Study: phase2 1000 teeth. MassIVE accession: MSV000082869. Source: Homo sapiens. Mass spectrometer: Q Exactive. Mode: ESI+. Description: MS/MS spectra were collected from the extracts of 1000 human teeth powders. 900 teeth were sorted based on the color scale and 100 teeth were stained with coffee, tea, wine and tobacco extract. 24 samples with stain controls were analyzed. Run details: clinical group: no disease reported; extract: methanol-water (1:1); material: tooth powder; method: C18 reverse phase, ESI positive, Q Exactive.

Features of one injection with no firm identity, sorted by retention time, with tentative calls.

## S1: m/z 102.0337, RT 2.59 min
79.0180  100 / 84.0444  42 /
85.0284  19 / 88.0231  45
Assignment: No formula scored well. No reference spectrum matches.

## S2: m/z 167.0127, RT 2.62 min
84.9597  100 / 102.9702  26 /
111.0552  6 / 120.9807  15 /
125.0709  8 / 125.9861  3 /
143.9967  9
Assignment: Reads as inorganic or metal-containing ion.

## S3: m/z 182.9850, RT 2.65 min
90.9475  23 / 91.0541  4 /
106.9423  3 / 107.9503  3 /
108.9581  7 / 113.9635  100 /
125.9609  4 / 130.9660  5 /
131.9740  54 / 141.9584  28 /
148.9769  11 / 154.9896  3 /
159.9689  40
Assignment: Reads as inorganic or metal-containing ion.

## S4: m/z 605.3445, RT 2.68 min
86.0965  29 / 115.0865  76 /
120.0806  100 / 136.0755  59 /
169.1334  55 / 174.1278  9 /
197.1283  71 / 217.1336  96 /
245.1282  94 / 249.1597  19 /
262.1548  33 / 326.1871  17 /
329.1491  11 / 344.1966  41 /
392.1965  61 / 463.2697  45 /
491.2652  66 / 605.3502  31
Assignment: Ion formula probably C33H45N6O5+.
Peak assignments: 86.0965 C5H12N+; 115.0865 C5H11N2O+; 120.0806 C8H10N+; 136.0755 C8H10NO+; 169.1334 C9H17N2O+; 174.1278 C12H16N+; 197.1283 C10H17N2O2+; 217.1336 C13H17N2O+; 245.1282 C14H17N2O2+; 249.1597 C14H21N2O2+; 262.1548 C14H20N3O2+; 344.1966 C19H26N3O3+; 392.1965 C23H26N3O3+; 463.2697 C27H35N4O3+; 491.2652 C28H35N4O4+; 605.3502 precursor

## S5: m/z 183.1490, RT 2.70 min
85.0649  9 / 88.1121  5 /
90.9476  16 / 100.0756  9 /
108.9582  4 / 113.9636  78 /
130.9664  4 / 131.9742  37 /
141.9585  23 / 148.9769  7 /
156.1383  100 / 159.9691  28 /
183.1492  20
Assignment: Ion formula C10H19N2O+; adduct and structure open. This scan alone may not settle the call. Some main peaks are unassigned, so the spectrum may be mixed.

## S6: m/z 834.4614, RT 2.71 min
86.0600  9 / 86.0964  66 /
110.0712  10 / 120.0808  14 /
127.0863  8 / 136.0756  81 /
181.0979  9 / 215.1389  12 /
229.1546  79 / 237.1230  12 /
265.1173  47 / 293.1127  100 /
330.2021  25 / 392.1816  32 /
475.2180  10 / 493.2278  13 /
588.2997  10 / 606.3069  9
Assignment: Low-mass fragments fit 136.0756 C8H10NO+, 127.0863 C6H11N2O+, 120.0808 C8H10N+, 110.0712 C5H8N3+, 86.0964 C5H12N+, 86.0600 C4H8NO+. Commonly read as 136.0756 (tyrosine immonium), 86.0964 (leucine or isoleucine immonium), though other structures fit. No formula scored well. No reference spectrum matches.

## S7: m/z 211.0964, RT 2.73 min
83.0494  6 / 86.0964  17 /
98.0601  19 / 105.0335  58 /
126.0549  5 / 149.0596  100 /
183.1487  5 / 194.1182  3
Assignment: Low-mass fragments fit 83.0494 C5H7O+. No formula scored well. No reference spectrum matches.

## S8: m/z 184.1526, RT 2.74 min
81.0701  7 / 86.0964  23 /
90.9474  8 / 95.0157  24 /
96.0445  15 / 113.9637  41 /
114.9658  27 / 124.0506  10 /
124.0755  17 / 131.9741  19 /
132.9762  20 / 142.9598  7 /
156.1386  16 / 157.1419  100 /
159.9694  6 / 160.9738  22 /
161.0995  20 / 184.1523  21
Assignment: Ion formula probably C10H19N2O+. The selected precursor is its M+1 isotope peak.

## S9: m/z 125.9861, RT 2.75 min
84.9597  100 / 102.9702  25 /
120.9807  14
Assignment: Probably not a sample metabolite as such: calcium adduct ion, CaC3H4NO2+.

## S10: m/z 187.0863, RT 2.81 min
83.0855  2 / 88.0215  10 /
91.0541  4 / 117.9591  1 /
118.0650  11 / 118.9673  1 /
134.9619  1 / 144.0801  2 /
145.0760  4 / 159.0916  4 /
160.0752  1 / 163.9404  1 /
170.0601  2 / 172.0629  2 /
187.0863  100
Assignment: Ion formula probably C11H11N2O+.
Ranked candidates for C11H10N2O [M+H]+: 4-benzylidene-2-methyl-1H-imidazol-5-one, CC1=NC(=Cc2ccccc2)C(=O)N1: 11%; none of these: 89%
Peak assignments: 91.0541 C7H7+ (C4H4N2O lost); 118.0650 C8H8N+ (C3H3NO lost); 144.0801 C10H10N+ (HNCO lost); 145.0760 C9H9N2+ (C2H2O lost); 159.0916 C10H11N2+ (CO lost); 160.0752 C10H10NO+ (HCN lost); 170.0601 C11H8NO+ (NH3 lost); 172.0629 C10H8N2O+•; 187.0863 precursor

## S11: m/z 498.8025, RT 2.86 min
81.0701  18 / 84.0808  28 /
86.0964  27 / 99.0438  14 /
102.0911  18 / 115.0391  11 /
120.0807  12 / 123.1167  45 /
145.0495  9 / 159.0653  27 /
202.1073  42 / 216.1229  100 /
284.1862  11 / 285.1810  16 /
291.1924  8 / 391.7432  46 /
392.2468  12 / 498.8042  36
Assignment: Low-mass fragments fit 145.0495 C6H9O4+, 123.1167 C9H15+, 120.0807 C8H10N+, 115.0391 C5H7O3+, 102.0911 C5H12NO+, 99.0438 C5H7O2+, 86.0964 C5H12N+, 84.0808 C5H10N+, 81.0701 C6H9+. Commonly read as 86.0964 (leucine or isoleucine immonium), 84.0808 (lysine or pipecolate immonium), though other structures fit. No formula scored well. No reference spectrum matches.

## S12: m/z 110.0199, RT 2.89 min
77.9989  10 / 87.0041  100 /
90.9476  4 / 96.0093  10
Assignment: Probably not a sample metabolite as such: magnesium adduct ion, MgC2H4N3O+. This scan alone may not settle the call.

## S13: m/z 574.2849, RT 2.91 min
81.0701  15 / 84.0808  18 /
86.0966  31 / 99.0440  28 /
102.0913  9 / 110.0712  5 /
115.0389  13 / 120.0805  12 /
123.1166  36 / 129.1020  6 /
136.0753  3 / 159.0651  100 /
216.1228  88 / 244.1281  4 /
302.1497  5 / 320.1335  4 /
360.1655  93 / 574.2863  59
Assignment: Ion formula probably C27H44NO12+.
Peak assignments: 81.0701 C6H9+; 84.0808 C5H10N+; 86.0966 C5H12N+; 99.0440 C5H7O2+; 102.0913 C5H12NO+; 115.0389 C5H7O3+; 120.0805 C8H10N+; 123.1166 C9H15+; 159.0651 C7H11O4+; 216.1228 C10H18NO4+; 360.1655 C16H26NO8+; 574.2863 precursor

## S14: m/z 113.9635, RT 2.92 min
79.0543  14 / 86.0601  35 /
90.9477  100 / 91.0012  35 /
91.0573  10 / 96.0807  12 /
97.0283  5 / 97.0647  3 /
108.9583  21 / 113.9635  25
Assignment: No formula scored well. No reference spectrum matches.

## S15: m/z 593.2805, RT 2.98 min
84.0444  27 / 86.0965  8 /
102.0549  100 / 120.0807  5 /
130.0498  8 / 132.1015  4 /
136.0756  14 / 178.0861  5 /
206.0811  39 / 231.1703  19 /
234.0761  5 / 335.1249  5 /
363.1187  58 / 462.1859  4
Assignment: Low-mass fragments fit 136.0756 C8H10NO+, 130.0498 C5H8NO3+, 102.0549 C4H8NO2+, 86.0965 C5H12N+, 84.0444 C4H6NO+. Commonly read as 84.0444 (glutamate or glutamine fragment), though other structures fit. Formula candidates: C28H41N4O10+ (score 0.09, explains 95%). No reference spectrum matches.

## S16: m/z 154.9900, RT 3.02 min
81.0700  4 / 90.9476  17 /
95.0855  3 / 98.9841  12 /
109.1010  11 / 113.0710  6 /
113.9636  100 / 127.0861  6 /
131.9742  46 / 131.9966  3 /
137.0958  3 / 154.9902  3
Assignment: Reads as inorganic or metal-containing ion.

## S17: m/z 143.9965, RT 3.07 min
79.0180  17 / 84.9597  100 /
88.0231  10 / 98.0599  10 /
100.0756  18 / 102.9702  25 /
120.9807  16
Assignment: Probably not a sample metabolite as such: calcium adduct ion, CaC3H6NO3+.

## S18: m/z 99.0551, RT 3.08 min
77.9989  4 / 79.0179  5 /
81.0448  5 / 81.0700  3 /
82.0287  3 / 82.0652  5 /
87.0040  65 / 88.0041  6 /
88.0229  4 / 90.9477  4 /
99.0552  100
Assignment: Ion formula probably C4H7N2O+.

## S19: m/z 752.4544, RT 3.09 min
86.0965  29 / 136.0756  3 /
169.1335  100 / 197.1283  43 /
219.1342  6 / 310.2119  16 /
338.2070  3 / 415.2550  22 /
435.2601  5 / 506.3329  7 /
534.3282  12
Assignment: Low-mass fragments fit 169.1335 C9H17N2O+, 86.0965 C5H12N+. Commonly read as 86.0965 (leucine or isoleucine immonium), though other structures fit. No formula scored well. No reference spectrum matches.

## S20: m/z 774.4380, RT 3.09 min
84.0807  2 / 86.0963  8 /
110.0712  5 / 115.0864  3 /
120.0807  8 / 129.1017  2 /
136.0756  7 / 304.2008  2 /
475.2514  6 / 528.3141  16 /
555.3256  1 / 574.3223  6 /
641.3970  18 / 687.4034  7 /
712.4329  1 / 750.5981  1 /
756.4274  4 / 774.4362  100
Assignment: Mass differences fit H2O to 756.4274. Low-mass fragments fit 136.0756 C8H10NO+, 120.0807 C8H10N+, 115.0864 C5H11N2O+, 110.0712 C5H8N3+, 86.0963 C5H12N+, 84.0807 C5H10N+. Commonly read as 136.0756 (tyrosine immonium), 120.0807 (phenylalanine immonium), 110.0712 (histidine immonium), though other structures fit. No formula scored well. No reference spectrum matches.

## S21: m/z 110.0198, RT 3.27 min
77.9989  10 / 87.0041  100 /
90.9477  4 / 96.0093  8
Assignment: Probably not a sample metabolite as such: magnesium adduct ion, MgC2H4N3O+. This scan alone may not settle the call.

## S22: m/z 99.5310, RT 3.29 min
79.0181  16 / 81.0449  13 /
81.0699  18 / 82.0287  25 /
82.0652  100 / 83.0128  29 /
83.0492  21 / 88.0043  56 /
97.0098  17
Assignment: No formula scored well. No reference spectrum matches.

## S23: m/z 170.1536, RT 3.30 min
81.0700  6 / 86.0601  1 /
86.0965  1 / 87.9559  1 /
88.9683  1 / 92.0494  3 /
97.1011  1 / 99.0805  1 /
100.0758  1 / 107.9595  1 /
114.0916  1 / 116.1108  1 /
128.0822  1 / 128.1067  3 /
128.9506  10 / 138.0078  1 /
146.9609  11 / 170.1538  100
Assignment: Ion formula C10H20NO+; adduct and structure open. This scan alone may not settle the call.

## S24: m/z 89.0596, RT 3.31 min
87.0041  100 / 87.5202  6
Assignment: Ion formula probably C4H9O2+. Possibly formed in the source.

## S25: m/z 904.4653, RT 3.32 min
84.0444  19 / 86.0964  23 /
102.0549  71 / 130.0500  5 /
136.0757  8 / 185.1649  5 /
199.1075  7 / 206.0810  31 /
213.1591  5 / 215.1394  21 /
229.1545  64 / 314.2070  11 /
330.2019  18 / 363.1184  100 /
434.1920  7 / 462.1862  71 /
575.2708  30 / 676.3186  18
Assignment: Low-mass fragments fit 136.0757 C8H10NO+, 130.0500 C5H8NO3+, 102.0549 C4H8NO2+, 86.0964 C5H12N+, 84.0444 C4H6NO+. Commonly read as 86.0964 (leucine or isoleucine immonium), 84.0444 (glutamate or glutamine fragment), though other structures fit. No formula scored well. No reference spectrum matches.
